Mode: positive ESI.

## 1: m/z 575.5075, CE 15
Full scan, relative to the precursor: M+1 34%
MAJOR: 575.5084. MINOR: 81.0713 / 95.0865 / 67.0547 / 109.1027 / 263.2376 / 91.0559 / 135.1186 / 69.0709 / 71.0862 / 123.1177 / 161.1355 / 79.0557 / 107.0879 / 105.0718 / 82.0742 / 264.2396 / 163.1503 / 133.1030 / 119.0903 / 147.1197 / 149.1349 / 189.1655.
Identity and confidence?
Tentative composition C37H67O4+. This scan alone may not settle the call. Retention 14.1 min.
Peak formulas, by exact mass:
263.2376 = C18H31O+
123.1177 = C9H15+
95.0865 = C7H11+
81.0713 = C6H9+
79.0557 = C6H7+
71.0862 = C5H11+
69.0709 = C5H9+
67.0547 = C5H7+

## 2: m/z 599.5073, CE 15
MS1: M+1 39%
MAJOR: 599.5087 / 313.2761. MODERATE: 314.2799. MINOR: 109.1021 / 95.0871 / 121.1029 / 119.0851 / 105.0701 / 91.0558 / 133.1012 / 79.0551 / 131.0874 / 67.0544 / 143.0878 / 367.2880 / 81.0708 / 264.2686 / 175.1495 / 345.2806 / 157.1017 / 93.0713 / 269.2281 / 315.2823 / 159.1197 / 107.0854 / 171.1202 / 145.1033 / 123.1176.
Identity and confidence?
No confident match or formula. Retention 14.1 min.

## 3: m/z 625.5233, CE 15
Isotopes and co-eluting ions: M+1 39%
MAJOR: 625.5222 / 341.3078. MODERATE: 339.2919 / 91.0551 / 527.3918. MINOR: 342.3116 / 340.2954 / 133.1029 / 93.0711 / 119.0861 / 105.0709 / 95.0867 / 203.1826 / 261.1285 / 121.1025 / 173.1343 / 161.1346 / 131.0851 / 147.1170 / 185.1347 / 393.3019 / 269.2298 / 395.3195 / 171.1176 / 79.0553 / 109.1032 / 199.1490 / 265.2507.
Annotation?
Unassigned. Retention 14.1 min.

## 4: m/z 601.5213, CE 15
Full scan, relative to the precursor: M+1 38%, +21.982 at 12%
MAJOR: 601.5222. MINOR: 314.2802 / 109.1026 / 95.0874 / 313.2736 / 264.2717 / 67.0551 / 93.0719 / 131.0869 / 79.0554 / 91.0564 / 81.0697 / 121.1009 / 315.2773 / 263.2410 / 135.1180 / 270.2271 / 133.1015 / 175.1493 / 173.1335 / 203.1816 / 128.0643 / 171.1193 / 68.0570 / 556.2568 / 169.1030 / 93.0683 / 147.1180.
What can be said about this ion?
Tentative composition C39H69O4+. Retention 14.1 min.
Peak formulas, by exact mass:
601.5222 = C39H69O4+ precursor
313.2736 = C19H37O3+
175.1493 = C13H19+
173.1335 = C13H17+
147.1180 = C11H15+
135.1180 = C10H15+
133.1015 = C10H13+
131.0869 = C10H11+
121.1009 = C9H13+
109.1026 = C8H13+
93.0683 = C7H9+
81.0697 = C6H9+
79.0554 = C6H7+
67.0551 = C5H7+

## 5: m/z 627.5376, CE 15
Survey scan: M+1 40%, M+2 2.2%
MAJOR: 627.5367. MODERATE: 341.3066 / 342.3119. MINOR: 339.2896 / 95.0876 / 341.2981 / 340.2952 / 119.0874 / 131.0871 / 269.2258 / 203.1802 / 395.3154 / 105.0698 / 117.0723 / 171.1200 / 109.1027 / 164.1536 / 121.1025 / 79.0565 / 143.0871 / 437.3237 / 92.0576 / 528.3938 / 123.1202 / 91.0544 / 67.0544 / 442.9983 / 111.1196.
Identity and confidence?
Tentative composition C41H71O4+. Retention 14.2 min.
Peak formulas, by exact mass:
627.5367 = C41H71O4+ precursor
395.3154 = C24H43O4+
341.3066 = C21H41O3+
339.2896 = C21H39O3+
269.2258 = C20H29+
203.1802 = C15H23+
121.1025 = C9H13+
105.0698 = C8H9+
91.0544 = C7H7+
67.0544 = C5H7+

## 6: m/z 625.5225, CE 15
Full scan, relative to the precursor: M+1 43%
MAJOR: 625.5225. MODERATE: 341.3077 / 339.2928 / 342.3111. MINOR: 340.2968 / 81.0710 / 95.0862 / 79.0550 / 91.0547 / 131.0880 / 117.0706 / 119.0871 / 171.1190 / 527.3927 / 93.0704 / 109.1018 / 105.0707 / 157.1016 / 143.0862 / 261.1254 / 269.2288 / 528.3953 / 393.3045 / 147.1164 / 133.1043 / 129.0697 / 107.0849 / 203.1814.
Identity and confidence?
Not annotated. Retention 14.2 min.

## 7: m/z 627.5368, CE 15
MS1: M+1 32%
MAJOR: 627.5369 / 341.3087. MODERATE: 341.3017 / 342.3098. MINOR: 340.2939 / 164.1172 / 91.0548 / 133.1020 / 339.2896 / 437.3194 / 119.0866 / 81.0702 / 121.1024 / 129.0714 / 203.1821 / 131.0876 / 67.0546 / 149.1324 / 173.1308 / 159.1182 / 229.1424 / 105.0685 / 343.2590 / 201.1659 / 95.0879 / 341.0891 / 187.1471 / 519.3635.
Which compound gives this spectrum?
Tentative composition C41H71O4+. This scan alone may not settle the call. Retention 14.2 min.

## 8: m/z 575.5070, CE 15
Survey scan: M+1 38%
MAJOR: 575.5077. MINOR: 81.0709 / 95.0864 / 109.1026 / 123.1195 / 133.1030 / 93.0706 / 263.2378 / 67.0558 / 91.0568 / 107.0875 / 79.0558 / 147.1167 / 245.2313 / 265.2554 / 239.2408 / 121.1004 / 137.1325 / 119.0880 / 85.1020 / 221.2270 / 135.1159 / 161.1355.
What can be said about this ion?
C37H67O4+; most likely C37H68O5 as [M+H-H2O]+. No structure assigned. Class: Glycerolipids. Retention 14.2 min.
Peak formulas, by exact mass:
575.5077 = C37H67O4+ precursor
263.2378 = C18H31O+
221.2270 = C16H29+
147.1167 = C11H15+
137.1325 = C10H17+
135.1159 = C10H15+
121.1004 = C9H13+
109.1026 = C8H13+
95.0864 = C7H11+
93.0706 = C7H9+
85.1020 = C6H13+
81.0709 = C6H9+
67.0558 = C5H7+

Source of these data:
Instrument: Waters SYNAPT G2-S
